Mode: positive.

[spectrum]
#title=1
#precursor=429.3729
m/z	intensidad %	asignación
207.1744	98	C14H23O+
189.1638	61	C14H21+
169.0261	79
135.1169	41	C10H15+
133.1013	33	C10H13+
119.0858	54	C9H11+
113.0002	100
107.0860	40	C8H11+
95.0861	64	C7H11+
81.0706	42	C6H9+
Result: Ion C29H49O2+, likely [M+H]+ of C29H48O2; structure open. Estimated probability 0.80. CE 27.5.

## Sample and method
Source given for the study: Platycodon grandiflorus
Instrument: Q Exactive
Title: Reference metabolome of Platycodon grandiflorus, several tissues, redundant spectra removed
